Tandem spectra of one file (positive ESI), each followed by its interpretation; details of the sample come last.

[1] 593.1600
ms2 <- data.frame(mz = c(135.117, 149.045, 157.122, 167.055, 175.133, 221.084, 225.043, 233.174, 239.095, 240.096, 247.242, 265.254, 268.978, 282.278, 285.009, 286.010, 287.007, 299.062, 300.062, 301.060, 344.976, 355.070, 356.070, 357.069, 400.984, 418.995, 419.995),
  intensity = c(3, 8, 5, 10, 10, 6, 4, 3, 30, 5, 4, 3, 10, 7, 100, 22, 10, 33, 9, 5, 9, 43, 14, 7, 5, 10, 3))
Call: Reads as siloxane background ion. (p = 0.95). RT = 3258 s

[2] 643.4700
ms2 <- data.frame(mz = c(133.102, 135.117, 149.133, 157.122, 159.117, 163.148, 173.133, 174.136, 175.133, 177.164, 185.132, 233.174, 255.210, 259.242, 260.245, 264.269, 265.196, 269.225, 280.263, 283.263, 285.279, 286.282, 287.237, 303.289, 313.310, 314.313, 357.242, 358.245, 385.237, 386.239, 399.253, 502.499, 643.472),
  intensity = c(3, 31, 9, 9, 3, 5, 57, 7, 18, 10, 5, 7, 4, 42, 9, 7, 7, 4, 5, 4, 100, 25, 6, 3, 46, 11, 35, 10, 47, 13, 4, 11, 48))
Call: Low-mass fragments fit 149.133 C11H17+, 135.117 C10H15+. RT = 3259 s

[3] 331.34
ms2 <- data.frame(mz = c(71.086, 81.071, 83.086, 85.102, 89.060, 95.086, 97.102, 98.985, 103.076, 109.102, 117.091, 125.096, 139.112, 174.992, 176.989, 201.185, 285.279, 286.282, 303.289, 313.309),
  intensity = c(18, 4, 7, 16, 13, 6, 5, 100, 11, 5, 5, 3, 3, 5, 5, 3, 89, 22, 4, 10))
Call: Low-mass fragments fit 117.091 C6H13O2+, 103.076 C5H11O2+, 97.102 C7H13+, 95.086 C7H11+, 89.060 C4H9O2+, 85.102 C6H13+, 83.086 C6H11+, 71.086 C5H11+. RT = 3259 s

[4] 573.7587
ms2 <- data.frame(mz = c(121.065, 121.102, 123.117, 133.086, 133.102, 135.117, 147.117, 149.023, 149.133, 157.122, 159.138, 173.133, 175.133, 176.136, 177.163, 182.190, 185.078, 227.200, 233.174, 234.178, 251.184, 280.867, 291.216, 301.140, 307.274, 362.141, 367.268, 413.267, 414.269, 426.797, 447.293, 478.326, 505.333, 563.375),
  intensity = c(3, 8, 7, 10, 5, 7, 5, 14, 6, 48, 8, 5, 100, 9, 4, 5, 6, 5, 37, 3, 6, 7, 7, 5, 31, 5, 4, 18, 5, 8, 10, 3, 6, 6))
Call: Low-mass fragments fit 149.133 C11H17+, 147.117 C11H15+, 135.117 C10H15+, 123.117 C9H15+, 121.102 C9H13+. RT = 3260 s

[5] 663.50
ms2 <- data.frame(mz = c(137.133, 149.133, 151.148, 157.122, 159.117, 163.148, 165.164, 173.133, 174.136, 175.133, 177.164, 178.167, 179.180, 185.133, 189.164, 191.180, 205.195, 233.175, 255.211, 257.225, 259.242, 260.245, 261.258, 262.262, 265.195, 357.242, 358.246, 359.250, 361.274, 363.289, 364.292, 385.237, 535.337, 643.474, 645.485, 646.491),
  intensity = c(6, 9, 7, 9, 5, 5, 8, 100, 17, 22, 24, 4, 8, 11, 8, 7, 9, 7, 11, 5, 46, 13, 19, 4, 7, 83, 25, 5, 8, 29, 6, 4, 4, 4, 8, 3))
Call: Low-mass fragments fit 173.133 C13H17+, 165.164 C12H21+, 159.117 C12H15+, 151.148 C11H19+, 149.133 C11H17+, 137.133 C10H17+. RT = 3260 s

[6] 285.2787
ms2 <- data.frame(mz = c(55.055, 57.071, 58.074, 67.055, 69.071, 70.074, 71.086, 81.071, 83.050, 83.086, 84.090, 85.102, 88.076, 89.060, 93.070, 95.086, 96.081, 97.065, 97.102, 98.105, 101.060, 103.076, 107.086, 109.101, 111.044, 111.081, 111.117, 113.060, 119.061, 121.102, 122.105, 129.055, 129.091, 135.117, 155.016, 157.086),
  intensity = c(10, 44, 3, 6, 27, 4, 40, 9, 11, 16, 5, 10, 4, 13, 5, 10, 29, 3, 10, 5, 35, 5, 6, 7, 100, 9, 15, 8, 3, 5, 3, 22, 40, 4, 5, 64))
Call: Low-mass fragments fit 129.091 C7H13O2+, 111.117 C8H15+, 101.060 C5H9O2+, 97.102 C7H13+, 89.060 C4H9O2+, 85.102 C6H13+, 83.086 C6H11+, 83.050 C5H7O+, 81.071 C6H9+, 71.086 C5H11+, 69.071 C5H9+, 67.055 C5H7+, 55.055 C4H7+. RT = 3261 s

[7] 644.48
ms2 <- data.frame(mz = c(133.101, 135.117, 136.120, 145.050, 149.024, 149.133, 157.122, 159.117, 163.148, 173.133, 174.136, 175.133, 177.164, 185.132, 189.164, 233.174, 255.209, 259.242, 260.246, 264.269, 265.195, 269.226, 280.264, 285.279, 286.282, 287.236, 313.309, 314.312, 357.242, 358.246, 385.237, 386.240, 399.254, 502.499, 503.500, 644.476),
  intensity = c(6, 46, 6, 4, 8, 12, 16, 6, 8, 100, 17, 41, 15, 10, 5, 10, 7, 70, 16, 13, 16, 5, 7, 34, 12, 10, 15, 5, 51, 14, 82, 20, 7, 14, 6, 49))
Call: Low-mass fragments fit 163.148 C12H19+, 149.133 C11H17+, 135.117 C10H15+. RT = 3261 s

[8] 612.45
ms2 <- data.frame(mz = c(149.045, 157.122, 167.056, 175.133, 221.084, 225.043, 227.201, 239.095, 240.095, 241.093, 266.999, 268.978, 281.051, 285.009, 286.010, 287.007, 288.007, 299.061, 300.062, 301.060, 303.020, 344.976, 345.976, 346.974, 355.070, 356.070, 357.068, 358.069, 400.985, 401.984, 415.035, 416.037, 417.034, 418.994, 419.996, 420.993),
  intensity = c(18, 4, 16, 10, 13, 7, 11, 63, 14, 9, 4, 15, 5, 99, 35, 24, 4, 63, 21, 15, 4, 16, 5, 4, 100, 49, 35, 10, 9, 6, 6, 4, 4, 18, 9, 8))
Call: Reads as siloxane background ion. (p = 0.95). RT = 3261 s

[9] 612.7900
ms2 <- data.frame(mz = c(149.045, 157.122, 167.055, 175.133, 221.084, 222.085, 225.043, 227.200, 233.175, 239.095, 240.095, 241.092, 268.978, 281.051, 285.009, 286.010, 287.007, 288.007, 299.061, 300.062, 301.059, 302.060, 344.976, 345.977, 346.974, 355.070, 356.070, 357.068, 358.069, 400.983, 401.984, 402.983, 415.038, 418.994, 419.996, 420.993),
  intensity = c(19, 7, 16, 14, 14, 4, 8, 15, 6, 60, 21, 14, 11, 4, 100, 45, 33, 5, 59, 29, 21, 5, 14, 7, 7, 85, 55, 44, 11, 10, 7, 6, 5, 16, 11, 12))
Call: Likely salt cluster ion: C5H8O18S2Na5K2+. (p = 0.85). RT = 3262 s

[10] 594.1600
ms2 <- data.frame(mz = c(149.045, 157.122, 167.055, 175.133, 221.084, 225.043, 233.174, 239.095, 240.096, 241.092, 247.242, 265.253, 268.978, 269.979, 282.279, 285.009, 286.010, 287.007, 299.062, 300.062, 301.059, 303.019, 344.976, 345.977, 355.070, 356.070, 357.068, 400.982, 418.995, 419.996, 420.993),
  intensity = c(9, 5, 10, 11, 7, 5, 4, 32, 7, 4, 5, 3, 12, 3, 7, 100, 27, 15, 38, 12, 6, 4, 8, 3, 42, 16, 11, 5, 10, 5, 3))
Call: Reads as siloxane background ion. (p = 0.95). RT = 3262 s

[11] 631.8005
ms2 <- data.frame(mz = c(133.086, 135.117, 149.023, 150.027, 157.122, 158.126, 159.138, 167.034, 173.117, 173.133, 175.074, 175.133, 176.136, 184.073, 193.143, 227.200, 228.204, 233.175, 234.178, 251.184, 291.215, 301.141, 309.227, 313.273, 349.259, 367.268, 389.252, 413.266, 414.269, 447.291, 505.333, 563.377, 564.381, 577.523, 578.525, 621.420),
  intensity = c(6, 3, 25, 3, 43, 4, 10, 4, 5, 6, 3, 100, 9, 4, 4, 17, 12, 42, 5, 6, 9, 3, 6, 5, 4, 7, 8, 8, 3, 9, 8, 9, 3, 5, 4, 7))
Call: Low-mass fragments fit 173.133 C13H17+. RT = 3264 s

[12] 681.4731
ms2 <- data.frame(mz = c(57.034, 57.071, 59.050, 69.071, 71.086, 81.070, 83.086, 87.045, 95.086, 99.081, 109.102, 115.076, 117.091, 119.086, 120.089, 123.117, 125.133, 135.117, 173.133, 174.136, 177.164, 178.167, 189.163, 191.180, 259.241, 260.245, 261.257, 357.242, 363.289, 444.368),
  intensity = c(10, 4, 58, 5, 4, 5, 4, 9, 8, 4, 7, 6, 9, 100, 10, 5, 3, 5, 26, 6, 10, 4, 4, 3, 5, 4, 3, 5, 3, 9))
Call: Low-mass fragments fit 119.086 C9H11+, 117.091 C6H13O2+, 115.076 C6H11O2+, 109.102 C8H13+, 95.086 C7H11+, 87.045 C4H7O2+, 81.070 C6H9+, 59.050 C3H7O+, 57.034 C3H5O+. RT = 3264 s

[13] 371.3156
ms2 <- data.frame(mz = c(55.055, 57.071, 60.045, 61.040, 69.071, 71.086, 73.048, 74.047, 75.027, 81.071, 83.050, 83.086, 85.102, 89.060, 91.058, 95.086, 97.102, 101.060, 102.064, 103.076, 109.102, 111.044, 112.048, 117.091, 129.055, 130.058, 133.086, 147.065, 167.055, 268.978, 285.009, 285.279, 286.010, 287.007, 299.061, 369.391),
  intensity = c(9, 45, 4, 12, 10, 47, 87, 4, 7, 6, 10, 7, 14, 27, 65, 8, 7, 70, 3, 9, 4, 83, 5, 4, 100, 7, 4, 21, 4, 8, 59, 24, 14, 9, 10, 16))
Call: Low-mass fragments fit 129.055 C6H9O3+, 111.044 C6H7O2+, 103.076 C5H11O2+, 101.060 C5H9O2+, 97.102 C7H13+, 95.086 C7H11+, 89.060 C4H9O2+, 85.102 C6H13+, 83.086 C6H11+, 83.050 C5H7O+, 81.071 C6H9+, 71.086 C5H11+, 69.071 C5H9+. RT = 3265 s

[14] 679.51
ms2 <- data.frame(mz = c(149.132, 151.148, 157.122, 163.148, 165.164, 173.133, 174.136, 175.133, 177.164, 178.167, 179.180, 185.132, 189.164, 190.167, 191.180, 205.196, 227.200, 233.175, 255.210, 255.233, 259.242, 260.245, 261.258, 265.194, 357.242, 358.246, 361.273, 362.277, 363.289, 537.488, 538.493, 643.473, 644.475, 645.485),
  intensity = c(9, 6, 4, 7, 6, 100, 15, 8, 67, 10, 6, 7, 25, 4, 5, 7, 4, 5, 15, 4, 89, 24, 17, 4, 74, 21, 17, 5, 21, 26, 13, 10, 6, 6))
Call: Best ion formula, uncertain: C43H68NO5+. The selected precursor is its M+1 isotope peak. RT = 3266 s

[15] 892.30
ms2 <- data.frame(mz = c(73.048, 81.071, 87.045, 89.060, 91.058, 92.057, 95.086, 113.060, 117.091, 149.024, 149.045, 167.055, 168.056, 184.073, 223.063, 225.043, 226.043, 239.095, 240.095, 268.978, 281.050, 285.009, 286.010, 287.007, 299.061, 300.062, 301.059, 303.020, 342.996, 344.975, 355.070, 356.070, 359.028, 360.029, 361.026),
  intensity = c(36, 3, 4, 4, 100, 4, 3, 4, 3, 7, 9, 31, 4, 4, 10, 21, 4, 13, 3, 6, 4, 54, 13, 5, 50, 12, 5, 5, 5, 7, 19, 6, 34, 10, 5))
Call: Reads as siloxane background ion. (p = 0.95). RT = 3269 s

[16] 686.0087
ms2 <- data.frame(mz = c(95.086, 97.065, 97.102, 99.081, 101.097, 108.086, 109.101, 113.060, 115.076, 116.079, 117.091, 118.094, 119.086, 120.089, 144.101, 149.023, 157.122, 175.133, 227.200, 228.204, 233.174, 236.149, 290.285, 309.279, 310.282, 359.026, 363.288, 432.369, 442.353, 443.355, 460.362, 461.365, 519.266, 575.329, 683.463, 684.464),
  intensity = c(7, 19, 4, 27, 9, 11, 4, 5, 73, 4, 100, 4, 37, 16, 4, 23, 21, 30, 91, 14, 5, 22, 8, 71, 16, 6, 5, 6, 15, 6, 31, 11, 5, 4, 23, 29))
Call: Low-mass fragments fit 119.086 C9H11+, 117.091 C6H13O2+, 115.076 C6H11O2+, 113.060 C6H9O2+, 101.097 C6H13O+, 99.081 C6H11O+, 97.065 C6H9O+, 95.086 C7H11+. RT = 3270 s

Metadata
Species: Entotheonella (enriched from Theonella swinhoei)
Mass spectrometer: Q Exactive
Preparation in this study: Whole sponge extracts and extracts of Entotheonella-enriched cell fractions from differential centrifugation; UPLC-MS/MS or nanoLC-MS/MS on a Q Exactive.
Data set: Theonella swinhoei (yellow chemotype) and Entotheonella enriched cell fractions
